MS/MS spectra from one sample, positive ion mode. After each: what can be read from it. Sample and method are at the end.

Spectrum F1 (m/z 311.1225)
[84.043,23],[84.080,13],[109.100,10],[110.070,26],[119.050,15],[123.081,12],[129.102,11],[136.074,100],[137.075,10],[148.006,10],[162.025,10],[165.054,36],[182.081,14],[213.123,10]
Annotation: [M+H]+ of C14H18N2O6; best candidate, uncertain: Glutamyltyrosine, NC(CCC(=O)NC(Cc1ccc(O)cc1)C(=O)O)C(=O)O. Estimated probability 0.54. tR 1.1 min.
Possible structures for C14H18N2O6 [M+H]+ (probability): Glutamyltyrosine, NC(CCC(=O)NC(Cc1ccc(O)cc1)C(=O)O)C(=O)O (0.54); alpha-Glutamyl-Tyrosine, NC(CCC(=O)O)C(=O)NC(Cc1ccc(O)cc1)C(=O)O (0.33); tyrosylglutamic acid, NC(Cc1ccc(O)cc1)C(=O)NC(CCC(=O)O)C(=O)O (0.04); something else (0.09)
Peak formulas, by exact mass: 84.043 = C4H6NO+; 84.080 = C5H10N+; 109.100 = C8H13+; 129.102 = C6H13N2O+; 136.074 = C8H10NO+; 165.054 = C9H9O3+; 182.081 = C9H12NO3+; 213.123 = C10H17N2O3+ loss of C4H2O3

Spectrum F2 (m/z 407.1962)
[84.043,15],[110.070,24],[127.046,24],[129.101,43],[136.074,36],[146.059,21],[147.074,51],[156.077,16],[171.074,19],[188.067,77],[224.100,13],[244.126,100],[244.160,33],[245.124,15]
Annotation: Fragments with one fitting formula: 147.074 C5H11N2O3+. No formula scored well. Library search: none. tR 2.5 min.

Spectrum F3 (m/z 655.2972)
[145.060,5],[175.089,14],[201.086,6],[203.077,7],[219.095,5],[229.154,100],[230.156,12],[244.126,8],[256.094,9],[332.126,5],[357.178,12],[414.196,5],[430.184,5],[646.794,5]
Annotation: Ranked ion formulas (unconfirmed): C30H47N4O10S+ (93% of fragment height). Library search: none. tR 2.9 min.

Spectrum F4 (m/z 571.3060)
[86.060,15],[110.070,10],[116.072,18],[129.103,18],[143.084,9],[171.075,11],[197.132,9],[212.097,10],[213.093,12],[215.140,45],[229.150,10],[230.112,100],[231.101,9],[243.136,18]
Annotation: Ion C25H43N6O9+, likely [M+H]+ of C25H42N6O9; structure open. Likely class: Polypeptides. This scan alone may not settle the call. Estimated probability 0.92. tR 3.0 min.
Possible structures for C25H42N6O9 [M+H]+ (probability): CCC(C)C(NC(=O)C(N)CCC(=O)O)C(=O)NC(C(=O)N1CCCC1C(=O)NC(CC(N)=O)C(=O)O)C(C)C (0.44); something else (0.56)
Peak formulas, by exact mass: 86.060 = C4H8NO+; 110.070 = C5H8N3+; 143.084 = C11H11+; 171.075 = C7H11N2O3+; 197.132 = C15H17+; 215.140 = C15H19O+; 230.112 = C9H16N3O4+; 243.136 = C16H19O2+

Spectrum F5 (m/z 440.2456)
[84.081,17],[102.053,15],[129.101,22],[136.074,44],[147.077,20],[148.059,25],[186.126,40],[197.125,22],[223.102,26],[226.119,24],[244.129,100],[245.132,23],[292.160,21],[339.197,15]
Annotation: Fragments with one fitting formula: 102.053 C4H8NO2+, 84.081 C5H10N+. Commonly read as 84.081 (lysine or pipecolate immonium), though other structures fit. No formula scored well. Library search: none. tR 3.3 min.

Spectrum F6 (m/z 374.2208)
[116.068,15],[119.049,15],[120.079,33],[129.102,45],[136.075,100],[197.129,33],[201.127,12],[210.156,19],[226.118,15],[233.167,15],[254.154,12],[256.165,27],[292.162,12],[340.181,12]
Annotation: Fragments with one fitting formula: 116.068 C5H10NO2+. No formula scored well. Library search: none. tR 3.5 min.

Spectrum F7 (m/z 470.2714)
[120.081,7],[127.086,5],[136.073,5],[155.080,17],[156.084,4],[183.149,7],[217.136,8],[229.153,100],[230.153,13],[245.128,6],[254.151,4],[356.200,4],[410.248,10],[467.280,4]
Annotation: Mass differences fit C2H4O2 to 410.248. Fragments with one fitting formula: 120.081 C8H10N+. No formula scored well. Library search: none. tR 3.9 min.

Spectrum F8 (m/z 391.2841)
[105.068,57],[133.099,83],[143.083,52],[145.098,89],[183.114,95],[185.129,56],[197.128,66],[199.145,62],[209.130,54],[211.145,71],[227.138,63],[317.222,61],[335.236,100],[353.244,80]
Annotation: The ion is C24H39O4+. This scan alone may not settle the call. Estimated probability 0.95. tR 5.1 min.
Peak formulas, by exact mass: 105.068 = C8H9+; 133.099 = C10H13+; 143.083 = C11H11+; 145.098 = C11H13+; 183.114 = C14H15+; 199.145 = C15H19+; 209.130 = C16H17+; 211.145 = C16H19+

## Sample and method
Organism: Mus musculus
Instrument: maXis
Study design: Fecal cultures were incubated with microbially conjugated bile acids (amino acid conjugates of Gly, Ile, Leu, Phe, Tyr) at three concentrations. Blanks, extraction blanks, no-sample wells and unexposed fecal samples serve as controls.
Preparation in this study: Fecal cultures exposed to bile acid conjugates, extracted, and analysed by LC-MS/MS on a Bruker maXis qTOF.
This injection: treatment: Phe-conjugated bile acid; material: fecal culture; dose: 50 uM; method: LC-MS maXis
Data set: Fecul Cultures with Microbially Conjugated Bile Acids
Keywords: Bile acid
